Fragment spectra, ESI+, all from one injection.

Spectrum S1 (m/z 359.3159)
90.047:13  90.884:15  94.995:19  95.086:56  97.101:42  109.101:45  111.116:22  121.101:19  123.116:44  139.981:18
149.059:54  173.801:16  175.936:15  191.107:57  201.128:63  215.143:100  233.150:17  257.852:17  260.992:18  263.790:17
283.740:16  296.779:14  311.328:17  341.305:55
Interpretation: Composition C21H43O4+; not identified further. RT 30.8 min.

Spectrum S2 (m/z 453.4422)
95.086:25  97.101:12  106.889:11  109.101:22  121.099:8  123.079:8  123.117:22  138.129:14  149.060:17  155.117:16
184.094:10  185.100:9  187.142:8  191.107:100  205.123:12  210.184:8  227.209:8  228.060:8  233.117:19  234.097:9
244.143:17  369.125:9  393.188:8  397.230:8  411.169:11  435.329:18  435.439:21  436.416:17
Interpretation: Best ion formula, uncertain: C28H57N2O2+. A better scan would help confirm this. RT 29.7 min.

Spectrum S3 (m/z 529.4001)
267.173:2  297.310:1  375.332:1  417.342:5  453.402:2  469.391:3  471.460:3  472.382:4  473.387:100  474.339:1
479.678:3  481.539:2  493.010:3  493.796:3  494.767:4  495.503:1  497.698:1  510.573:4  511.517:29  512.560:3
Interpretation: Best ion formula, uncertain: C32H53N2O4+. Another ion of the same compound would help confirm this. Confidence 0.66. RT 31.5 min.

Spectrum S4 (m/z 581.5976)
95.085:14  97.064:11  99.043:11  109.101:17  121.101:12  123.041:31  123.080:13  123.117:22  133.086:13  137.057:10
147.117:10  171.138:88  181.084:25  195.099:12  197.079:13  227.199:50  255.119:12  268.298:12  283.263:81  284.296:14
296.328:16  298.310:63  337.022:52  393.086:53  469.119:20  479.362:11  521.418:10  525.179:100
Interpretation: Small ions: 147.117 C11H15+, 123.117 C9H15+, 121.101 C9H13+, 109.101 C8H13+. RT 31.0 min.

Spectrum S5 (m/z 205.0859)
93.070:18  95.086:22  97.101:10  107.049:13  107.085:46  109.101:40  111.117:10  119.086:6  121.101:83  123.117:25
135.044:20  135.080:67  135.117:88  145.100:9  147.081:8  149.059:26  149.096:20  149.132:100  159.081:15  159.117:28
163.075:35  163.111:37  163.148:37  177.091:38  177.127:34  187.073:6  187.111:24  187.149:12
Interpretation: Composition C12H13O3+; not identified further. RT 30.2 min.

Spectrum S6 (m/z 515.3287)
291.078:1  347.141:17(C19H24O4P+)  403.203:100(C23H32O4P+)  441.255:2  459.266:49(C27H40O4P+ loss of C4H8)  515.328:7(C31H48O4P+ (precursor))
Interpretation: Ion C31H48O4P+, likely [M+H]+ of C31H47O4P; structure open. Confidence 0.85. RT 31.4 min.

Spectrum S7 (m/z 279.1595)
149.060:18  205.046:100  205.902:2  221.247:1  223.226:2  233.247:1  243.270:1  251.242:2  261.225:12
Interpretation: Composition C16H23O4+; not identified further. A better scan would help confirm this. Some main peaks are unassigned, so the spectrum may be mixed. RT 30.9 min.

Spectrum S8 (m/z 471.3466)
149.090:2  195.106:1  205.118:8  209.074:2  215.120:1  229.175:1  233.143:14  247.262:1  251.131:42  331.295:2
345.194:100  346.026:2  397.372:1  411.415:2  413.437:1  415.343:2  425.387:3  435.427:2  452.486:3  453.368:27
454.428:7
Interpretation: Best ion formula, uncertain: C30H47O4+. A better scan would help confirm this. Some main peaks are unassigned, so the spectrum may be mixed. RT 31.0 min.

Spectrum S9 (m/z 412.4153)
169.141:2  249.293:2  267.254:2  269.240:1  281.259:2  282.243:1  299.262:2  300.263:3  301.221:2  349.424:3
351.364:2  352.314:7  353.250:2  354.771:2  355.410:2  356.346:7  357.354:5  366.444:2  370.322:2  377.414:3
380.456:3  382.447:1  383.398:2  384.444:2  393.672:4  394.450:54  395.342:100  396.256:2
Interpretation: Best ion formula, uncertain: C26H54NO2+. A better scan would help confirm this. Some main peaks are unassigned, so the spectrum may be mixed. RT 29.7 min.

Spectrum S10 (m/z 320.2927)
95.085:1(C7H11+)  109.101:1(C8H13+)  123.117:1(C9H15+)  302.285:1(C21H36N+ loss of H2O)  320.293:100(C21H38NO+ (precursor))
Interpretation: Best ion formula, uncertain: C21H38NO+. A better scan would help confirm this. Confidence 0.67. RT 30.9 min.

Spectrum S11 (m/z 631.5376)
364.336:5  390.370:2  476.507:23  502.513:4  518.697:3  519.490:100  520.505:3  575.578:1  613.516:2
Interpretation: Reads as inorganic or metal-containing ion. A better scan would help confirm this. Confidence 0.73. RT 31.4 min.

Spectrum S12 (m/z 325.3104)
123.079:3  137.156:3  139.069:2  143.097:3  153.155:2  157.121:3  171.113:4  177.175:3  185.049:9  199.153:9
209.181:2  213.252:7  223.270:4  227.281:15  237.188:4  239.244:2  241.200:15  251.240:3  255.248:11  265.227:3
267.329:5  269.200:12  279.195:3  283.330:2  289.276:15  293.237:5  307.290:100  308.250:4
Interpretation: Composition C21H41O2+; not identified further. A better scan would help confirm this. Some main peaks are unassigned, so the spectrum may be mixed. RT 30.8 min.

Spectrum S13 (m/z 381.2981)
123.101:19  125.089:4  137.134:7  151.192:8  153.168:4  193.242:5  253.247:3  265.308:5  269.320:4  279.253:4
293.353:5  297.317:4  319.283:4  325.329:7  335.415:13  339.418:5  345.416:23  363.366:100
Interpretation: Best ion formula, uncertain: C21H42NaO4+. A better scan would help confirm this. RT 30.7 min.

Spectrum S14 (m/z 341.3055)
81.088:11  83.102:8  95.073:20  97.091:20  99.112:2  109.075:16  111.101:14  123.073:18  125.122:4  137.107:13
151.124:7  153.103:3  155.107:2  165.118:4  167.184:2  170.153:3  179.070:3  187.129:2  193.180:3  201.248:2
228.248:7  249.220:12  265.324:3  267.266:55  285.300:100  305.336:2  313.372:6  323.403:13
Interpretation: Best ion formula, uncertain: C21H41O3+. A better scan would help confirm this. RT 30.7 min.

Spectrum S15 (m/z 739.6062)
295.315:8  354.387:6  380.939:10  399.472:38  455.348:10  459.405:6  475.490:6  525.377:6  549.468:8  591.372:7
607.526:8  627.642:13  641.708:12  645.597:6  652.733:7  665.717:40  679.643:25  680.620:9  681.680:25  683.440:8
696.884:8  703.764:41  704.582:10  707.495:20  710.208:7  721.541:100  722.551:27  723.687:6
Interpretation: Best ion formula, uncertain: C42H84NaO8+. Another ion of the same compound would help confirm this. Some main peaks are unassigned, so the spectrum may be mixed. RT 30.9 min.

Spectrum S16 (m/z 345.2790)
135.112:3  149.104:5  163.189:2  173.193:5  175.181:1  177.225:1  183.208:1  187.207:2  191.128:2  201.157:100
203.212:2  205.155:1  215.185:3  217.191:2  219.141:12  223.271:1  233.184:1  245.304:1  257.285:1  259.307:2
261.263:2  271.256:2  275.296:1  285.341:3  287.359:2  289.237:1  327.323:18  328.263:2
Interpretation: Composition C23H37O2+; not identified further. A better scan would help confirm this. Some main peaks are unassigned, so the spectrum may be mixed. RT 29.6 min.

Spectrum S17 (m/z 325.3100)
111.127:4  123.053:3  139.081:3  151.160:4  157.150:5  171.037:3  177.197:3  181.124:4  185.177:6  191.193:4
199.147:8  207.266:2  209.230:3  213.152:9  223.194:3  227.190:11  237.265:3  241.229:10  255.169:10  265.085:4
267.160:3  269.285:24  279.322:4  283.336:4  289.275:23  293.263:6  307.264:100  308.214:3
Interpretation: Composition C21H41O2+; not identified further. A better scan would help confirm this. Some main peaks are unassigned, so the spectrum may be mixed. RT 29.8 min.

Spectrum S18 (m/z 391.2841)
95.086:23(C7H11+)  97.101:16(C7H13+)  107.085:7(C8H11+)  109.101:27(C8H13+)  110.060:18  111.117:14(C8H15+)  121.101:12(C9H13+)  123.080:9(C8H11O+)  123.117:23(C9H15+)  135.116:9(C10H15+)
137.132:15(C10H17+)  139.113:7(C9H15O+)  149.023:100(C8H5O3+)  149.059:12(C9H9O2+)  149.132:12(C11H17+)  151.148:11(C11H19+)  153.091:9(C9H13O2+)  163.148:10(C12H19+)  167.034:7(C8H7O4+)  177.164:7(C13H21+)
236.200:22  264.195:32  265.200:12  279.174:7  306.181:11  307.185:9  372.325:48  391.289:63
Interpretation: Best ion formula, uncertain: C24H39O4+. Confidence 0.66. RT 31.2 min.

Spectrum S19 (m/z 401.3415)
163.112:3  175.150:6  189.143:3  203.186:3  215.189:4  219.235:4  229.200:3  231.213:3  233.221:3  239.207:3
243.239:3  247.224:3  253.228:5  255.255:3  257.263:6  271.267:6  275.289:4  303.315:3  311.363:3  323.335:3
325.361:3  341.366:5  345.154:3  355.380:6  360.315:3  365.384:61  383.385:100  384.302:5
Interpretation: Composition C27H45O2+; not identified further. A better scan would help confirm this. Some main peaks are unassigned, so the spectrum may be mixed. RT 31.2 min.

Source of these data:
Species: Homo sapiens
Acquired on: LTQ Orbitrap Velos
Material: primary lung fibroblasts
Time: 24 h
Method: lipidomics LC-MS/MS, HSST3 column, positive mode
Treatment: mock infection (control)
Dataset: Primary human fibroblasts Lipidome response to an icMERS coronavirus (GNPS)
